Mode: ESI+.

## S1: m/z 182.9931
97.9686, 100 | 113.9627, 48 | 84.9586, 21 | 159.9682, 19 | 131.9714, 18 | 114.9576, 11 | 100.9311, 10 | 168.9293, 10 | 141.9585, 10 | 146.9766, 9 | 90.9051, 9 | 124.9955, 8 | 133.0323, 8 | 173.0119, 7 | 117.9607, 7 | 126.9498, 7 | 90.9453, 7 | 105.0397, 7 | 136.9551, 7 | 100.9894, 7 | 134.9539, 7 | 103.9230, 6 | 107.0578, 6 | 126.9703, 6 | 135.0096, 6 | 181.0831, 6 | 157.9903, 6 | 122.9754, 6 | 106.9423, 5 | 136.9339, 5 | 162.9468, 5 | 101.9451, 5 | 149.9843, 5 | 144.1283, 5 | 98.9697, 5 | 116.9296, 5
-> Reads as inorganic or metal-containing ion. RT 1.7 min.

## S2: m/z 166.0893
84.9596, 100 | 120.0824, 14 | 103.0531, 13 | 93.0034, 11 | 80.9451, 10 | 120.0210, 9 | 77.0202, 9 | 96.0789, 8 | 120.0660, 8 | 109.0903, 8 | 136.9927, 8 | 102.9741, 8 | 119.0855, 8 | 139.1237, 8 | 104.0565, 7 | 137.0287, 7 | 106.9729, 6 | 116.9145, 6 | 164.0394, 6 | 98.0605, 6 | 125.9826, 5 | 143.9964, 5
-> Not annotated. RT 1.0 min.

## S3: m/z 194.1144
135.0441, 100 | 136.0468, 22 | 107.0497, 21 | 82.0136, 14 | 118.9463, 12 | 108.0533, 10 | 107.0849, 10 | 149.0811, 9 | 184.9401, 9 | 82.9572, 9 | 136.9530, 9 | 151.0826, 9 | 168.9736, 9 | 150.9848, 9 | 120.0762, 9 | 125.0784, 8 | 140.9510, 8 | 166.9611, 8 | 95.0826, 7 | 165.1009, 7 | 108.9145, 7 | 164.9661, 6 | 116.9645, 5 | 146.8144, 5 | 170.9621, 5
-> No annotation. RT 1.2 min.

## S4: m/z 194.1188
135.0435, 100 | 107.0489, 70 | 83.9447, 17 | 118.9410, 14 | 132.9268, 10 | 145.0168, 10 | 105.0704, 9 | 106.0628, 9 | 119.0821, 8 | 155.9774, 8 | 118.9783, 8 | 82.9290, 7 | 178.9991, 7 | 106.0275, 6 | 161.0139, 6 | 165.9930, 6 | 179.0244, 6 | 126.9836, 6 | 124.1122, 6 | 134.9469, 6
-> Ion formula C11H16NO2+; adduct and structure open. A better scan would help confirm this. RT 1.0 min.
Peaks: m/z 135.0435 C8H7O2+ | m/z 124.1122 C8H14N+ | m/z 107.0489 C7H7O+ | m/z 105.0704 C8H9+
Chance of each structure for C11H16NO2 [M]+: (4-carboxyphenyl)methyl-trimethylazanium, C[N+](C)(C)Cc1ccc(C(=O)O)cc1 0.22 | something else 0.78

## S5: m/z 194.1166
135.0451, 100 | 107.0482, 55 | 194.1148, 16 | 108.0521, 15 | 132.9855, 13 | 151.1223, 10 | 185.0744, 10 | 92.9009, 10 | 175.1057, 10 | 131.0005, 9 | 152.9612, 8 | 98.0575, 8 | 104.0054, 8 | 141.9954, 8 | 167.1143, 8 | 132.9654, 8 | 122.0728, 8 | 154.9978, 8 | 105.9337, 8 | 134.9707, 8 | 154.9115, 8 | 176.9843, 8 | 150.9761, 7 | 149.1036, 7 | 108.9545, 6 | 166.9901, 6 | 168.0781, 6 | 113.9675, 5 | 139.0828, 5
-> Ion formula C11H16NO2+; adduct and structure open. A better scan would help confirm this. RT 1.5 min.

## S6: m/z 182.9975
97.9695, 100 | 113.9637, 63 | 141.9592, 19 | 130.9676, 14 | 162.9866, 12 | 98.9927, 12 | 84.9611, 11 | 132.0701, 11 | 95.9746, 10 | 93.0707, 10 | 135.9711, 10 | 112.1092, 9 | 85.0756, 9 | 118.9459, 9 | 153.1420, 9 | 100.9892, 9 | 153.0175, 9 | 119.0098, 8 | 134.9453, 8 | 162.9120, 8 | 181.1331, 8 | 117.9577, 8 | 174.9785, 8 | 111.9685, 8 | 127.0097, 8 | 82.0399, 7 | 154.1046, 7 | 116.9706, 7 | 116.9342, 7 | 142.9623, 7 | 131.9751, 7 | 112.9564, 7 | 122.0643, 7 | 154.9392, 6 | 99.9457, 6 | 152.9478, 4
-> Reads as inorganic or metal-containing ion. RT 1.6 min.

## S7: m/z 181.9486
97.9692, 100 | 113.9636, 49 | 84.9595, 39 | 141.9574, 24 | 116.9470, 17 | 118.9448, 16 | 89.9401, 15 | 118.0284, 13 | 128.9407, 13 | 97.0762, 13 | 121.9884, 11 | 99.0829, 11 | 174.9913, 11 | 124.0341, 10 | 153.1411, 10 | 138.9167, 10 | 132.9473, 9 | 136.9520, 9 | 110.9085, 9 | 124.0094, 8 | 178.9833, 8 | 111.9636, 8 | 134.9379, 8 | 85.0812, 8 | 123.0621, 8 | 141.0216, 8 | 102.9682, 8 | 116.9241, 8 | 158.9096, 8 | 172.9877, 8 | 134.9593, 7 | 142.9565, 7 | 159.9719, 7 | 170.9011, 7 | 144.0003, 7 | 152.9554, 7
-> Reads as inorganic or metal-containing ion. RT 1.6 min.

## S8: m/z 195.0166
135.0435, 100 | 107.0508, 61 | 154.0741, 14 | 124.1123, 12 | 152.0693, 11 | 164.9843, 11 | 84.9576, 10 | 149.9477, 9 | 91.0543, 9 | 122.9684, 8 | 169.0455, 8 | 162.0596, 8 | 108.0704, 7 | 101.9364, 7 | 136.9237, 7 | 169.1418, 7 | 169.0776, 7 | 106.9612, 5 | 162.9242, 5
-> Unknown. RT 1.9 min.

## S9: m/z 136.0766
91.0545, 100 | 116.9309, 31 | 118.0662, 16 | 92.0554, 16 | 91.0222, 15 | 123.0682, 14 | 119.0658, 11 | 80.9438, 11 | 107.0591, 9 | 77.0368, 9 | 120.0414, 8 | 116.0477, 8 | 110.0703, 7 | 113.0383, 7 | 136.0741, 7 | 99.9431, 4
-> Ion formula C8H10NO+; adduct and structure open. A better scan would help confirm this. RT 1.0 min.
Peaks: m/z 136.0741 precursor | m/z 123.0682 C7H9NO+• | m/z 91.0545 C7H7+

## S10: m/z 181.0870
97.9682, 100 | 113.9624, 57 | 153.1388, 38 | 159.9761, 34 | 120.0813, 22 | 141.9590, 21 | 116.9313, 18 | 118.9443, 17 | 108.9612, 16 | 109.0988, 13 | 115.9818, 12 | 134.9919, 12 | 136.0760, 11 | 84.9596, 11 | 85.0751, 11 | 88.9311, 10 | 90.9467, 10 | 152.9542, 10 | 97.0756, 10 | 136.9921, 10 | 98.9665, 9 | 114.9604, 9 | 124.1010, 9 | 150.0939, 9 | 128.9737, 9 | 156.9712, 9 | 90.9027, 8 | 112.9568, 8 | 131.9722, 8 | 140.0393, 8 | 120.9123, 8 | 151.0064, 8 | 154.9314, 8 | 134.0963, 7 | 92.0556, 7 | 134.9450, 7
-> Fragments with one fitting formula: 120.0813 C8H10N+. Possible markers: 120.0813 (phenylalanine immonium). RT 2.2 min.

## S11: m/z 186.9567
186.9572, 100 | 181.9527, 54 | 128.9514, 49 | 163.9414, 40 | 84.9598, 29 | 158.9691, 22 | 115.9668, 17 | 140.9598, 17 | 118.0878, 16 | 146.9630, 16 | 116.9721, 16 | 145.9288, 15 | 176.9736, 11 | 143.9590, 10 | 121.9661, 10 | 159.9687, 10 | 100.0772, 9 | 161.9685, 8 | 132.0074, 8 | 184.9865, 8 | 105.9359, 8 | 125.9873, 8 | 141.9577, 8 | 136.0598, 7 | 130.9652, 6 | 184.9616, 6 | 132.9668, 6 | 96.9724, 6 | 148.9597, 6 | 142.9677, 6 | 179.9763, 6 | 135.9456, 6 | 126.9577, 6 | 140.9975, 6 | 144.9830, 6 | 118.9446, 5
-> Reads as inorganic or metal-containing ion. RT 0.9 min.

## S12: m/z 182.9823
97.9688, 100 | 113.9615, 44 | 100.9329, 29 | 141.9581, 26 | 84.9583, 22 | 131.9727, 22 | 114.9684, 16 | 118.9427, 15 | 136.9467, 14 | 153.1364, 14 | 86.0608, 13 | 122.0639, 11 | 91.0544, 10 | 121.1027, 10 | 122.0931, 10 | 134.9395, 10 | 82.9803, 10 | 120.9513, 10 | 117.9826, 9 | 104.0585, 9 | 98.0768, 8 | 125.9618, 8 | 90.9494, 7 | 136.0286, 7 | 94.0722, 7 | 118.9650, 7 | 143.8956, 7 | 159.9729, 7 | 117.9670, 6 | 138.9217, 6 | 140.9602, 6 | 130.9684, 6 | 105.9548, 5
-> Reads as inorganic or metal-containing ion. RT 1.3 min.

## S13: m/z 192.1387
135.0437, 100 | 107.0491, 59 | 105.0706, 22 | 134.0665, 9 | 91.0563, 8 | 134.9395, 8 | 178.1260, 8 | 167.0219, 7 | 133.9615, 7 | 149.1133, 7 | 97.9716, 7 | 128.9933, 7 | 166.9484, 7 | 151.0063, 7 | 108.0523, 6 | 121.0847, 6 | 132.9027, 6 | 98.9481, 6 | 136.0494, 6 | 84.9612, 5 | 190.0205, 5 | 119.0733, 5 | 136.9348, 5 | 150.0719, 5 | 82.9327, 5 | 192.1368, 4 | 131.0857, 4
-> Tentative composition C12H18NO+. A better scan would help confirm this. Much of the strong signal is not assigned to this ion. RT 2.3 min.

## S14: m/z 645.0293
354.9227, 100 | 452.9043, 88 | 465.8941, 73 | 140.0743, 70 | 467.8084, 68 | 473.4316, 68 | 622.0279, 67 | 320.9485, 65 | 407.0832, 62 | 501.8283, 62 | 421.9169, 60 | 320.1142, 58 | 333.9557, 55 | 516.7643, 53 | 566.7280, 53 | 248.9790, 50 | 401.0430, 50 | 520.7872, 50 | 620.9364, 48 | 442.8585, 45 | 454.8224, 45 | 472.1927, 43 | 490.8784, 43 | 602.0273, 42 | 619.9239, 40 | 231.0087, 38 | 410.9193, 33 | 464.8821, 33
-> Reads as inorganic or metal-containing ion. RT 2.0 min.

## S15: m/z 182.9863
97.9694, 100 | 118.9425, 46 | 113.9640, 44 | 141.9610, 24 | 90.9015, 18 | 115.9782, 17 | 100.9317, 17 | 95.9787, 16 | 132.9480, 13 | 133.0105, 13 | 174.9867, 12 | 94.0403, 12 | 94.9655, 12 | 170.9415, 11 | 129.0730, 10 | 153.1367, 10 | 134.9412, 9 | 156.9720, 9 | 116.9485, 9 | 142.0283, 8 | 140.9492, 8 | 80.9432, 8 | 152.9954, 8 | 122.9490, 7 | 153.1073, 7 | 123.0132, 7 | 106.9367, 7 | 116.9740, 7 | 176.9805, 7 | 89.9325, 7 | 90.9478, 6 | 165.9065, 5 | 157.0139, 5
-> Reads as inorganic or metal-containing ion. RT 1.7 min.

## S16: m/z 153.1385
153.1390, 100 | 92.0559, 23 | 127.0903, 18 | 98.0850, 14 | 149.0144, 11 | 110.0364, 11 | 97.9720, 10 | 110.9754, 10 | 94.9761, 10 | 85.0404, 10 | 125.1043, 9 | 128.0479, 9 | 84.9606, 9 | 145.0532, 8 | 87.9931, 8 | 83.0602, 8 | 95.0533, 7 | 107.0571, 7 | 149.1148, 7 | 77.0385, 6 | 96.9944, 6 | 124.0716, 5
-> Tentative composition C9H17N2+. A better scan would help confirm this. RT 2.3 min.

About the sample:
Instrument: maXis
Study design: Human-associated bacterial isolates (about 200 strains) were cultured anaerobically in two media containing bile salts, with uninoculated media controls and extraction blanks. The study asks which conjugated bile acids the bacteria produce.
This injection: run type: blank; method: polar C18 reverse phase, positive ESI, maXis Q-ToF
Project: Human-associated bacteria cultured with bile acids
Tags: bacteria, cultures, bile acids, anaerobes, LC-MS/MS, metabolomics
